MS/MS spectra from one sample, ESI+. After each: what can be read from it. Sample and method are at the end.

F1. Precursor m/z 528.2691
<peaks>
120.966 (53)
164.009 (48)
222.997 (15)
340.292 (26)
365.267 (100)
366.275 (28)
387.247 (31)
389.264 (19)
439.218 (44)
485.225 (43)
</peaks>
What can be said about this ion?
Best ion formula, uncertain: C24H44NNaO8P+. Retention 6.0 min.
Peak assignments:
- 222.997 C4H9NaO7P+
- 387.247 C22H36NaO4+
- 389.264 C22H38NaO4+
- 439.218 C21H37NaO6P+ (loss of C3H7NO2)
- 485.225 C22H39NaO8P+ (loss of C2H5N)

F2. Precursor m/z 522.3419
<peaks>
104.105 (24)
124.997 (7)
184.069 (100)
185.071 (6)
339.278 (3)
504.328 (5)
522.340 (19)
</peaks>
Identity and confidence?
Best ion formula, uncertain: C29H48NO7+. Another ion of the same compound would help confirm this. Much of the strong signal is not assigned to this ion. Retention 6.2 min.

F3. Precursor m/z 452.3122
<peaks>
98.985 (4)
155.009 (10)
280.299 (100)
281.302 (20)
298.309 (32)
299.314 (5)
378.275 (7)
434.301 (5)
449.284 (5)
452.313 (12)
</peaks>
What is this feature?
Probably LPE O-17:1, C22H46NO6P, as [M+H]+. (p = 0.87). Retention 6.4 min.
Peak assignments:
- 155.009 C3H8O5P+
- 280.299 C19H38N+
- 298.309 C19H40NO+
- 378.275 C19H41NO4P+ (loss of C3H6O2)
- 434.301 C22H45NO5P+ (loss of H2O)
- 452.313 C22H47NO6P+ precursor

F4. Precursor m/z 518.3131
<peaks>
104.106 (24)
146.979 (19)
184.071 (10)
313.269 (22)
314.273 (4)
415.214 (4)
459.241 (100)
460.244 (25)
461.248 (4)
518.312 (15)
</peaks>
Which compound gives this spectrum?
Losses from the precursor: C3H9N to 459.241. Small ions: 104.106 C5H14NO+. No confident formula. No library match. Retention 5.9 min.

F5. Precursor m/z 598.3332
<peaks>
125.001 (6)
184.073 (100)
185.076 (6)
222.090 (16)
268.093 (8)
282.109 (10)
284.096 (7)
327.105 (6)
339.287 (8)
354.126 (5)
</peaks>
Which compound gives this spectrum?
Best ion formula, uncertain: C27H53NO11P+. Another ion of the same compound would help confirm this. (p = 0.63). Retention 5.8 min.
Peak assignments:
- 125.001 C2H6O4P+
- 184.073 C5H15NO4P+
- 268.093 C9H19NO6P+
- 282.109 C10H21NO6P+
- 327.105 C15H19O8+
- 339.287 C21H39O3+

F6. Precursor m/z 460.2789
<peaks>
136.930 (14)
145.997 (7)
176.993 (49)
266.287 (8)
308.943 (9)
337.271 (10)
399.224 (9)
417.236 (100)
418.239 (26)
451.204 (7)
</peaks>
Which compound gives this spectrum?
Likely formula C21H44NO6P ([M+Na]+, ion C21H44NNaO6P+). Likely class: Glycerophospholipids. (p = 0.95). Retention 6.1 min.
Peak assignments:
- 145.997 C2H6NNaO3P+
- 337.271 C19H38NaO3+
- 399.224 C19H37NaO5P+ (loss of C2H7NO)
- 417.236 C19H39NaO6P+ (loss of C2H5N)

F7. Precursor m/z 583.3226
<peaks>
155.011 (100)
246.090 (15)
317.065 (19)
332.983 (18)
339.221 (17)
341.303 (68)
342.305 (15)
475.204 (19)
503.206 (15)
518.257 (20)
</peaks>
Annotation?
Best ion formula, uncertain: C32H48NaO8+. This scan alone may not settle the call. Much of the strong signal is not assigned to this ion. Retention 6.5 min.

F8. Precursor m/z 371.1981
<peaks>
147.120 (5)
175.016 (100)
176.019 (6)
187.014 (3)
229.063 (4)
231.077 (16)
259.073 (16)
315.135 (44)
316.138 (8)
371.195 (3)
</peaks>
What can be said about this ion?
Likely formula C19H31O5P ([M+H]+, ion C19H32O5P+). (p = 0.75). Retention 5.8 min.
Chance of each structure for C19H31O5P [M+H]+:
- 0.15 CC1(CO)COP(=O)(Oc2ccc(C(C)(C)C)cc2C(C)(C)C)OC1 (in silico)
- 0.85 other
Peak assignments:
- 175.016 C6H8O4P+
- 231.077 C10H16O4P+
- 259.073 C11H16O5P+
- 315.135 C15H24O5P+ (loss of C4H8)
- 371.195 C19H32O5P+ precursor

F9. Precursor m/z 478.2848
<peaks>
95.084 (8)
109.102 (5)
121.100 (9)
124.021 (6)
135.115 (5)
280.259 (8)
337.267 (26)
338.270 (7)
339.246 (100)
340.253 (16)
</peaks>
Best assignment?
Losses from the precursor: C2H8NO4P to 337.267. Small ions: 109.102 C8H13+. No confident formula. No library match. Retention 5.6 min.

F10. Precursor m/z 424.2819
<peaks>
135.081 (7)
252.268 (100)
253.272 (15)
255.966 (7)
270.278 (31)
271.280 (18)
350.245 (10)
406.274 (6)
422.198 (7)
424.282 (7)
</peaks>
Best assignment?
Best ion formula, uncertain: C20H43NO6P+. (p = 0.56). Retention 5.7 min.
Peak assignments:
- 135.081 C9H11O+
- 252.268 C17H34N+
- 270.278 C17H36NO+
- 350.245 C17H37NO4P+ (loss of C3H6O2)
- 424.282 C20H43NO6P+ precursor

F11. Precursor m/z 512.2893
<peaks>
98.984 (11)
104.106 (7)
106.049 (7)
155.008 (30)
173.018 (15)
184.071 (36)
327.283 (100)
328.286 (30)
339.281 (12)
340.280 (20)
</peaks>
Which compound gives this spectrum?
Small ions: 106.049 C3H8NO3+, 104.106 C5H14NO+. No confident formula. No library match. Retention 6.2 min.

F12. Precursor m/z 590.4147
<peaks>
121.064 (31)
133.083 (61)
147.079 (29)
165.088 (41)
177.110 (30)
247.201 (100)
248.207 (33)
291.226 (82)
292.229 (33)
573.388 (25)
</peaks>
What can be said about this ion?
Losses from the precursor: NH3 to 573.388. Tentative formulas, best first: C33H56N3O6+ (score 0.76, explains 88%). Under C33H56N3O6+: peaks explained: 573.388 C33H53N2O6+, 291.226 C14H31N2O4+, 247.201 C12H27N2O3+, 121.064 C8H9O+. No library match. Retention 6.8 min.

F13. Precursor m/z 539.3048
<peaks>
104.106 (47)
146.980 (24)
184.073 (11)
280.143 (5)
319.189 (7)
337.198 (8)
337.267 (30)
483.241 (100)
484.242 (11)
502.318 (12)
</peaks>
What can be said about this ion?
Best ion formula, uncertain: C24H48N2O9P+. Another ion of the same compound would help confirm this. Much of the strong signal is not assigned to this ion. Retention 5.7 min.

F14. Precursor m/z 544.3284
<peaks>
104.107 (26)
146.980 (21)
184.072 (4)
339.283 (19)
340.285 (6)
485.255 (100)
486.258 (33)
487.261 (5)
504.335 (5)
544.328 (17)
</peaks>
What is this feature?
Losses from the precursor: C3H9N to 485.255. Small ions: 104.107 C5H14NO+. No confident formula. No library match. Retention 6.2 min.

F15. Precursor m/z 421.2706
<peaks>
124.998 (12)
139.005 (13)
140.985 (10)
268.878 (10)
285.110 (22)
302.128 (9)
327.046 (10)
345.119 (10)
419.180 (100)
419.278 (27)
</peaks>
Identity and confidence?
Best ion formula, uncertain: C23H42KO4+. Another ion of the same compound would help confirm this. Much of the strong signal is not assigned to this ion. Retention 6.6 min.

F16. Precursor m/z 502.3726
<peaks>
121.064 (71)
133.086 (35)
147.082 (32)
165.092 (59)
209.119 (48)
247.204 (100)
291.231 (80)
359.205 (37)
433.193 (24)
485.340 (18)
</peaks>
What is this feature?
Best ion formula, uncertain: C27H52NO7+. (p = 0.80). Retention 6.9 min.
Peak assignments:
- 121.064 C8H9O+
- 165.092 C10H13O2+
- 247.204 C17H27O+
- 359.205 C18H31O7+

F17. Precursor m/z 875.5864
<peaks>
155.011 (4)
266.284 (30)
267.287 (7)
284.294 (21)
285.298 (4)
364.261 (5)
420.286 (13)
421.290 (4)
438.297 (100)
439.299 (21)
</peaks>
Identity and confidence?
Best ion formula, uncertain: C42H89N2O12P2+. (p = 0.58). Retention 6.1 min.
Peak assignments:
- 266.284 C18H36N+
- 284.294 C18H38NO+

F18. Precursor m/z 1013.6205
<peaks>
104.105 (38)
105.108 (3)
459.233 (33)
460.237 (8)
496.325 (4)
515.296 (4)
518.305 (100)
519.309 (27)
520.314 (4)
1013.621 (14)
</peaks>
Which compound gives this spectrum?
No confident formula. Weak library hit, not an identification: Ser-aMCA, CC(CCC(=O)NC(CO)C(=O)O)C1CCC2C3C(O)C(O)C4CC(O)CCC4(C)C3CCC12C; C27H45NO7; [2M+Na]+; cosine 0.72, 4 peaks. Retention 5.9 min.

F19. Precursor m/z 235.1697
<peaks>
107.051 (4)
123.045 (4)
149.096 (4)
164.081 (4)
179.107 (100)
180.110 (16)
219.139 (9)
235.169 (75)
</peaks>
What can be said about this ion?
Likely formula C15H22O2 ([M+H]+, ion C15H23O2+). This scan alone may not settle the call. (p = 0.87). Retention 6.0 min.
Peak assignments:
- 179.107 C11H15O2+ (loss of C4H8)
- 219.139 C14H19O2+ (loss of CH4)
- 235.169 C15H23O2+ precursor

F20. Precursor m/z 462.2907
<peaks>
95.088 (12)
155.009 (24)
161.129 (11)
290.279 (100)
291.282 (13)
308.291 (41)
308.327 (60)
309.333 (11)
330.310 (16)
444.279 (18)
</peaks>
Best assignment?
Losses from the precursor: H2O to 444.279. No confident formula. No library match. Retention 5.9 min.

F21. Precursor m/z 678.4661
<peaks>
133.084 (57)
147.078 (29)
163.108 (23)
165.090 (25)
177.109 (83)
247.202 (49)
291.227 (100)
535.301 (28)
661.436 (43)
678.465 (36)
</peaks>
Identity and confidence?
Losses from the precursor: NH3 to 661.436. Tentative formulas, best first: C37H64N3O8+ (score 0.36, explains 96%). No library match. Retention 6.7 min.

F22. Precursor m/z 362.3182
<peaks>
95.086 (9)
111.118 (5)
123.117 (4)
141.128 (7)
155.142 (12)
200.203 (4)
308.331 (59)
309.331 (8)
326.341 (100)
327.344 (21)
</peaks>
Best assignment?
Best ion formula, uncertain: C21H45ClNO+. (p = 0.59). Retention 6.2 min.
Peak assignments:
- 95.086 C7H11+
- 111.118 C8H15+
- 123.117 C9H15+
- 141.128 C9H17O+
- 155.142 C10H19O+
- 308.331 C21H42N+ (loss of H3ClO)
- 326.341 C21H44NO+ (loss of HCl)

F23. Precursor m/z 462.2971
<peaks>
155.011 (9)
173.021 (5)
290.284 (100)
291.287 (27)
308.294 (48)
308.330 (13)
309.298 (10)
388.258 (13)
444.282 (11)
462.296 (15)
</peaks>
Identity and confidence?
Probably LPE O-18:3, C23H44NO6P, as [M+H]+. (p = 0.85). Retention 5.9 min.
Peak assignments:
- 173.021 C3H10O6P+
- 290.284 C20H36N+
- 308.294 C20H38NO+
- 308.330 C21H42N+
- 388.258 C20H39NO4P+ (loss of C3H6O2)
- 462.296 C23H45NO6P+ precursor

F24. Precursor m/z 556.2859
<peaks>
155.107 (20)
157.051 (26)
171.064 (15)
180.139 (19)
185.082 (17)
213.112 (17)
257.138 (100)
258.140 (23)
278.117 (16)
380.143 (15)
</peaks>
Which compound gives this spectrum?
Best ion formula, uncertain: C26H47NNaO8S+. Another ion of the same compound would help confirm this. (p = 0.52). Retention 5.8 min.
Peak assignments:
- 155.107 C9H15O2+
- 171.064 C8H11O4+
- 180.139 C11H18NO+
- 185.082 C9H13O4+
- 213.112 C11H17O4+
- 257.138 C13H21O5+

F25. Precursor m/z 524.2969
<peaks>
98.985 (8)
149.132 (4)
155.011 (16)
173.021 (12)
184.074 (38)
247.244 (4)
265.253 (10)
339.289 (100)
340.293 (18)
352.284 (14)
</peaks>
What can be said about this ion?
Tentatively the lipid LPS 18:1 (C24H46NO9P, [M+H]+). (p = 0.65). Retention 6.0 min.
Peak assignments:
- 98.985 H4O4P+
- 265.253 C18H33O+
- 339.289 C21H39O3+
- 352.284 C21H38NO3+

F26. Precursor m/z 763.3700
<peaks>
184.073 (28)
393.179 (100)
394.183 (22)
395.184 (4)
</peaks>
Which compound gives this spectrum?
Best ion formula, uncertain: C38H62NaO10P2+. Another ion of the same compound would help confirm this. (p = 0.74). Retention 5.8 min.

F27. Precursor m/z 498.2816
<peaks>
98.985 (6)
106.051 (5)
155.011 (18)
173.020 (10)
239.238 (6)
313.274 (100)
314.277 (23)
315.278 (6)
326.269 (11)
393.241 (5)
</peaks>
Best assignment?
Probably LPS 16:0, C22H44NO9P, as [M+H]+. (p = 0.76). Retention 5.7 min.
Peak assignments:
- 98.985 H4O4P+
- 106.051 C3H8NO3+
- 155.011 C3H8O5P+
- 173.020 C3H10O6P+
- 239.238 C16H31O+
- 313.274 C19H37O3+
- 326.269 C19H36NO3+
- 393.241 C19H38O6P+

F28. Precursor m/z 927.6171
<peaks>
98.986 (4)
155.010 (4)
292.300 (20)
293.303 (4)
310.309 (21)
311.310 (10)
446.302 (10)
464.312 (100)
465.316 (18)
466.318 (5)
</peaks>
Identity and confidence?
Best ion formula, uncertain: C46H93N2O12P2+. (p = 0.53). Retention 6.4 min.
Peak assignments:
- 155.010 C3H8O5P+
- 292.300 C20H38N+
- 310.309 C20H40NO+

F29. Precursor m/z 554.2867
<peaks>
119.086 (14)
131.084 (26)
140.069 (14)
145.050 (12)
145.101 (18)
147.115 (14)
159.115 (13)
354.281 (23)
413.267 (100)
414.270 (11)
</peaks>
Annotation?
Losses from the precursor: C2H8NO4P to 413.267. Small ions: 145.101 C11H13+, 119.086 C9H11+. No confident formula. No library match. Retention 6.1 min.

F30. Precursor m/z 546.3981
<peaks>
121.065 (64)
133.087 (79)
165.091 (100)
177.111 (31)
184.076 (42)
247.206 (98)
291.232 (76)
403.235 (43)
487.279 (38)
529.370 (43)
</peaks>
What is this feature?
Losses from the precursor: NH3 to 529.370. Tentative formulas, best first: C29H56NO8+ (score 0.69, explains 72%). Under C29H56NO8+: main product ions: 529.370 C29H53O8+, 291.232 C19H31O2+, 247.206 C17H27O+, 184.076 C12H10NO+, 165.091 C10H13O2+, 121.065 C8H9O+. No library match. Retention 6.8 min.

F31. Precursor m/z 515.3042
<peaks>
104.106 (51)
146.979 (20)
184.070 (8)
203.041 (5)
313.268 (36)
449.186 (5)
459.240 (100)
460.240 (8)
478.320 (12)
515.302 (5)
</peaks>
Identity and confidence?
Losses from the precursor: C4H8 to 459.240. Small ions: 104.106 C5H14NO+. No confident formula. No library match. Retention 5.9 min.

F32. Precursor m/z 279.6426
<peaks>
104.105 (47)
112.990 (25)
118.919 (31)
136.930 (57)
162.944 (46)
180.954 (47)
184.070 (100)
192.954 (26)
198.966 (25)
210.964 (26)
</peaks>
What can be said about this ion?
No confident formula. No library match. Retention 5.6 min.

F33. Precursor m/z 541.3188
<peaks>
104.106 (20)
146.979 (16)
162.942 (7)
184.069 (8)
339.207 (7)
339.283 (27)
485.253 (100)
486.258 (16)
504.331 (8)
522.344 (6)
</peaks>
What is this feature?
Losses from the precursor: C4H8 to 485.253. Small ions: 104.106 C5H14NO+. No confident formula. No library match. Retention 6.2 min.

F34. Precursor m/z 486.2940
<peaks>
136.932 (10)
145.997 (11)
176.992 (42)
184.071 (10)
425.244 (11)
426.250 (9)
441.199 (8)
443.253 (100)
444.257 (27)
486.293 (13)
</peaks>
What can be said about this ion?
Tentatively the lipid LPE O-18:2 (C23H46NO6P, [M+Na]+). (p = 0.59). Retention 6.4 min.
Peak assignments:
- 145.997 C2H6NNaO3P+
- 176.992 C3H7NaO5P+
- 425.244 C21H39NaO5P+ (loss of C2H7NO)
- 443.253 C21H41NaO6P+ (loss of C2H5N)
- 486.293 C23H46NNaO6P+ precursor

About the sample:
Source: Homo sapiens
Acquired on: maXis
Run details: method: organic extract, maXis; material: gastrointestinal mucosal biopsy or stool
Title: Human dataset
